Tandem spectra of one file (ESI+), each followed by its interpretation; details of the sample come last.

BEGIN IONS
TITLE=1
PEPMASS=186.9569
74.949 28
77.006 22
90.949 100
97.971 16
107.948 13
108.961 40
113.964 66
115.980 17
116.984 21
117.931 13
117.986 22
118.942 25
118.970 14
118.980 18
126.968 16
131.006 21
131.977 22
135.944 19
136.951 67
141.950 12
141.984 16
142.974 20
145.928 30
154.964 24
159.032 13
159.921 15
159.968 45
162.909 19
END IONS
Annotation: Likely inorganic or metal-containing ion. Eluted at 1.0 min.

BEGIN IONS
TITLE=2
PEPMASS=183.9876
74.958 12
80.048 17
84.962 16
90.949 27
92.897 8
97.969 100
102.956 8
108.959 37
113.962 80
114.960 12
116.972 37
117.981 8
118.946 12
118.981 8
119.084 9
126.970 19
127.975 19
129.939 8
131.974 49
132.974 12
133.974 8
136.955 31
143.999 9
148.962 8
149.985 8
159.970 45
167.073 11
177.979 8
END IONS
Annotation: Likely inorganic or metal-containing ion. This scan alone may not settle the call. Eluted at 1.1 min.

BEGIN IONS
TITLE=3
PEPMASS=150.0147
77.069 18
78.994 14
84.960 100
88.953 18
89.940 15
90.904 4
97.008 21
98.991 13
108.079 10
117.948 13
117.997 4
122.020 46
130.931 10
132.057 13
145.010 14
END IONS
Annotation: Likely inorganic or metal-containing ion. This scan alone may not settle the call. Eluted at 1.2 min.

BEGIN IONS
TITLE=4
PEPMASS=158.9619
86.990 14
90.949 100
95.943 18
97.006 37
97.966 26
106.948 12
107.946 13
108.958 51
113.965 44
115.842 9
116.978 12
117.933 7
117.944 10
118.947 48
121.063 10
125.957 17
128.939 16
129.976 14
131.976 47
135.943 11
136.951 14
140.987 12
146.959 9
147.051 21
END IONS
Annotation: Likely inorganic or metal-containing ion. This scan alone may not settle the call. Eluted at 1.2 min.

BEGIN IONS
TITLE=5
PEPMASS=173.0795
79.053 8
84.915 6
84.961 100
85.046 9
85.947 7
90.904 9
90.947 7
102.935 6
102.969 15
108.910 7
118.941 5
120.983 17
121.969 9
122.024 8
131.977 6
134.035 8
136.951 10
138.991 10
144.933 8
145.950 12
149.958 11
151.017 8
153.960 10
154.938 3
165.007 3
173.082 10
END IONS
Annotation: Ion formula probably C8H13O4+. This scan alone may not settle the call. Much of the strong signal is not assigned to this ion. Eluted at 1.3 min.

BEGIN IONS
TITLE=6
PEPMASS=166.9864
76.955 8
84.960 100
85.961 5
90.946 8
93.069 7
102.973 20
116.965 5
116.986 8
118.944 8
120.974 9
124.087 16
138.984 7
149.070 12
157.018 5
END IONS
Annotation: Likely inorganic or metal-containing ion. Eluted at 1.4 min.

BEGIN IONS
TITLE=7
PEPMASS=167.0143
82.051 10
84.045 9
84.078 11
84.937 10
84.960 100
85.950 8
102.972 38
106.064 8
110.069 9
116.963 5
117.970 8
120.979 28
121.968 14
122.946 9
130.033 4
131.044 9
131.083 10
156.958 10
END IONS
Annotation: Likely calcium adduct ion: CaC5H7N2O2+. This scan alone may not settle the call. Eluted at 1.4 min.

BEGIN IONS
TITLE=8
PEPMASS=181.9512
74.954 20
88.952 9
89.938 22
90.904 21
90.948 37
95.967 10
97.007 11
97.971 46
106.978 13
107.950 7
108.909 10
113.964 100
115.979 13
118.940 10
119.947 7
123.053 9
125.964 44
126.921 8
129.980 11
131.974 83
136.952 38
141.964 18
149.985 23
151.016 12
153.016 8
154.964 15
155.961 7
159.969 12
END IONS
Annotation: Likely inorganic or metal-containing ion. Eluted at 1.5 min.

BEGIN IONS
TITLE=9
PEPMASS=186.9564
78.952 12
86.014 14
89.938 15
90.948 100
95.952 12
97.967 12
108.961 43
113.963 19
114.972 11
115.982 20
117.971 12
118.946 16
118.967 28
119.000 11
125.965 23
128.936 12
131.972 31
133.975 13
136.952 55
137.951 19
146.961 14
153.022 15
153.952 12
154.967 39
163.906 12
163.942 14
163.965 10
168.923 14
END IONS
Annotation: Likely inorganic or metal-containing ion. Eluted at 1.6 min.

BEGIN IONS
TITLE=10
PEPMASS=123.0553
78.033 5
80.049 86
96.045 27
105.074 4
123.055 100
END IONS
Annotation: [M+H]+ of C6H6N2O, probably Nicotinamide, NC(=O)c1cccnc1. Likely class: Pyridines and derivatives. Eluted at 1.6 min.
Ranked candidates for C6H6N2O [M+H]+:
- Nicotinamide, NC(=O)c1cccnc1, p=89%
- not listed, p=11%
Peaks:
- m/z 78.033 C5H4N+ (CH3NO lost)
- m/z 80.049 C5H6N+ (HNCO lost)
- m/z 96.045 C5H6NO+ (HCN lost)
- m/z 123.055 precursor

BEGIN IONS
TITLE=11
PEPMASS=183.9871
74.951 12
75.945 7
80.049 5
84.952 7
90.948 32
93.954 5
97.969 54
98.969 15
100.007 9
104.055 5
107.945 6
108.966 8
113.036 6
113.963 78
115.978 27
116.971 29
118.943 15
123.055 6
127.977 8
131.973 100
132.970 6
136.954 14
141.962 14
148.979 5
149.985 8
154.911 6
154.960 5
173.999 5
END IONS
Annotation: Likely inorganic or metal-containing ion. Eluted at 1.8 min.

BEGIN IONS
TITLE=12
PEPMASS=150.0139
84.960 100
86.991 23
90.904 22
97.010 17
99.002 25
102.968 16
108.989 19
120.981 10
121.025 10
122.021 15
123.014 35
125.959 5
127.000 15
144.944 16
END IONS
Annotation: Likely inorganic or metal-containing ion. This scan alone may not settle the call. Eluted at 1.8 min.

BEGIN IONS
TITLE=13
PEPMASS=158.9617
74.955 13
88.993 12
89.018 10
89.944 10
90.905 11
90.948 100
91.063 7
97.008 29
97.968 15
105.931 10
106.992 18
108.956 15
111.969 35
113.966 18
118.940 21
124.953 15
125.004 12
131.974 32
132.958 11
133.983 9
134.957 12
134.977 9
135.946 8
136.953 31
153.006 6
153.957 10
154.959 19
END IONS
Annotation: Likely inorganic or metal-containing ion. This scan alone may not settle the call. Eluted at 1.8 min.

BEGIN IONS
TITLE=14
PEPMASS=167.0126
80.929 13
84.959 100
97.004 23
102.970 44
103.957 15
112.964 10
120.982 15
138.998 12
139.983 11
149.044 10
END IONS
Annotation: Likely inorganic or metal-containing ion. This scan alone may not settle the call. Eluted at 1.8 min.

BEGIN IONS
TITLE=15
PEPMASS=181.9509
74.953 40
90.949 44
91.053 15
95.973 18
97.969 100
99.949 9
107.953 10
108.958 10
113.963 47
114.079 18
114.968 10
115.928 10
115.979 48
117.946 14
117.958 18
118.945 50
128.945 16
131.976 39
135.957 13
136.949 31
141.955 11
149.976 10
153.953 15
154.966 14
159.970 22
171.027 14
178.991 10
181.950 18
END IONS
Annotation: Likely inorganic or metal-containing ion. This scan alone may not settle the call. Eluted at 1.9 min.

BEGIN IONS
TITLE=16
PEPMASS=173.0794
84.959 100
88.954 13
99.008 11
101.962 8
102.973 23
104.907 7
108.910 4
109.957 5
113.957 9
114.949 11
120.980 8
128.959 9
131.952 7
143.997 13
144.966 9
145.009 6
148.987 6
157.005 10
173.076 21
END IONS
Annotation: Ion formula probably C8H13O4+. This scan alone may not settle the call. Much of the strong signal is not assigned to this ion. Eluted at 2.0 min.

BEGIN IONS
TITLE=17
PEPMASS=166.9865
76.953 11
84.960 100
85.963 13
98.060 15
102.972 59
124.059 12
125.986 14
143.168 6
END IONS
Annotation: Likely inorganic or metal-containing ion. Eluted at 2.1 min.

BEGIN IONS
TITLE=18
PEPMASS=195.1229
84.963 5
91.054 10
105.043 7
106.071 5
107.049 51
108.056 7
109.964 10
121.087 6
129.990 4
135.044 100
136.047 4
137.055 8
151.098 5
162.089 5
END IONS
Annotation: Composition C11H16NO2+; not identified further. The selected precursor is its M+1 isotope peak. Eluted at 2.2 min.

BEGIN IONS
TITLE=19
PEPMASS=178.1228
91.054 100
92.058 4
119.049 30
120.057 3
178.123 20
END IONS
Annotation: Composition C11H16NO+; not identified further. This scan alone may not settle the call. Eluted at 2.2 min.
Peaks:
- m/z 91.054 C7H7+ (C4H9NO lost)
- m/z 119.049 C8H7O+ (C3H9N lost)
- m/z 178.123 precursor

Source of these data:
Acquired on: maXis
Study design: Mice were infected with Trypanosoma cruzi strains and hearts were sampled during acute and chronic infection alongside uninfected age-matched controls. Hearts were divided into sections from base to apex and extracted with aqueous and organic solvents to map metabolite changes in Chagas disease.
Run type: blank
Data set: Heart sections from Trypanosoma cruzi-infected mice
